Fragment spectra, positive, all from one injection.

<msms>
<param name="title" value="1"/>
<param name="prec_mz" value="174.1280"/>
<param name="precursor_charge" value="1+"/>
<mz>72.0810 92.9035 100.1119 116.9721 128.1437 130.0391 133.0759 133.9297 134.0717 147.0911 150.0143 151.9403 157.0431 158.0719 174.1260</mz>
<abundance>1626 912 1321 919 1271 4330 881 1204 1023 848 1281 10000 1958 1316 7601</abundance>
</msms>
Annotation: Best ion formula, uncertain: C12H16N+. RT 543 s.

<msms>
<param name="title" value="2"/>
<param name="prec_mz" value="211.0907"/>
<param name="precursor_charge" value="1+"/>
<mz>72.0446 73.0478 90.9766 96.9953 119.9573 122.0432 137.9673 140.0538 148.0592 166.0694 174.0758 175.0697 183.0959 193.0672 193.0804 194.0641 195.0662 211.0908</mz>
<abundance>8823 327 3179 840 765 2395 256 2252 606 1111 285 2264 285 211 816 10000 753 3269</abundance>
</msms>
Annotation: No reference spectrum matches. Formula: undetermined. Mass differences fit NH3 to 194.0641, 2 H2O to 175.0697, CH3NO to 166.0694. RT 545 s.

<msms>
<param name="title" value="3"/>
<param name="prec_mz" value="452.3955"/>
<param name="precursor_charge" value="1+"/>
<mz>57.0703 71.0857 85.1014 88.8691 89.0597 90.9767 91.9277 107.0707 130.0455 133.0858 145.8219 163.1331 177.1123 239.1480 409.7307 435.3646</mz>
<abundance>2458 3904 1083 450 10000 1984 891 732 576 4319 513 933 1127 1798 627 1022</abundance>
<annotation>"C4H9+" "C5H11+" "C6H13+" "" "" "" "" "C4H11O3+" "" "" "" "C8H19O3+" "" "C10H23O6+" "" ""</annotation>
</msms>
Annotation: [M+NH4]+ of C24H50O6; a weak lead is CCCCCCCCCCCCCCOCCOCCOCCOCCOCCO or something close to it. Likely class: Organooxygen compounds. (p = 0.53). RT 550 s.
Candidates for C24H50O6 [M+NH4]+, with the chance of each: CCCCCCCCCCCCCCOCCOCCOCCOCCOCCO (53%); none of these (47%)

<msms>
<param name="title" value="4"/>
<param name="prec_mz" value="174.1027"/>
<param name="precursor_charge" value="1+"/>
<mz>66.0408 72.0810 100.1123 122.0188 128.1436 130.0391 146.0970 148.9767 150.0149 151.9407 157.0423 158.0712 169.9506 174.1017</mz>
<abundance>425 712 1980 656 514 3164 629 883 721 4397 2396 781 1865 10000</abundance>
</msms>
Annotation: Best ion formula, uncertain: C10H12N3+. This ion alone may not settle the call. RT 547 s.

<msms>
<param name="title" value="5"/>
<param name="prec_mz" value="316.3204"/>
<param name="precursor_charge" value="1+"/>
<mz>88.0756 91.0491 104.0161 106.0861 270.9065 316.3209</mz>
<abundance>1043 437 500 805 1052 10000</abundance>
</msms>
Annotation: Best ion formula, uncertain: C19H42NO2+. RT 545 s.

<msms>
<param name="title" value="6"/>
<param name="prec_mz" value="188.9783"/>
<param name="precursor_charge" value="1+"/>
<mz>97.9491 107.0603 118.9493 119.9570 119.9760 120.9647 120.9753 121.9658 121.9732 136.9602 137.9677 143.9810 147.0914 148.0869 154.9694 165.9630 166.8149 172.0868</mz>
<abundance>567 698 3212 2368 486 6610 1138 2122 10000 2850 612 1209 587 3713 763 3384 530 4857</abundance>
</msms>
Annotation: Reads as inorganic or metal-containing ion. (p = 0.80). RT 547 s.

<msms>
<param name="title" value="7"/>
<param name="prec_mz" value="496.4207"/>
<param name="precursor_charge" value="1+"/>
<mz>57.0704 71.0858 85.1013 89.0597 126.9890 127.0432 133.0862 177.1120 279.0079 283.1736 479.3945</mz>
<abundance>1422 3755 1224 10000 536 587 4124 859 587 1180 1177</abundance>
<annotation>"C4H9+" "C5H11+" "C6H13+" "" "" "" "" "" "" "C12H27O7+" "C26H55O7+"</annotation>
</msms>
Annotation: [M+NH4]+ of C26H54O7; a weak lead is 3,6,9,12,15,18-Hexaoxadotriacontan-1-ol, CCCCCCCCCCCCCCOCCOCCOCCOCCOCCOCCO or something close to it. Likely class: Organooxygen compounds. (p = 0.59). RT 549 s.
Candidates for C26H54O7 [M+NH4]+, with the chance of each: 3,6,9,12,15,18-Hexaoxadotriacontan-1-ol, CCCCCCCCCCCCCCOCCOCCOCCOCCOCCOCCO (59%); none of these (41%)

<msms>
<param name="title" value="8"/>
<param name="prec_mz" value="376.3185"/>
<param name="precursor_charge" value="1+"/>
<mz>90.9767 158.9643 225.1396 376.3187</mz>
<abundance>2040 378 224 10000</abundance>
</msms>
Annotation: Ion formula C22H43NNaO2+; adduct and structure open. This ion alone may not settle the call. RT 550 s.

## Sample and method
Instrument: Q Exactive
Run details: run type: pooled QC; method: Luna 1.6 um C18 PS
Dataset: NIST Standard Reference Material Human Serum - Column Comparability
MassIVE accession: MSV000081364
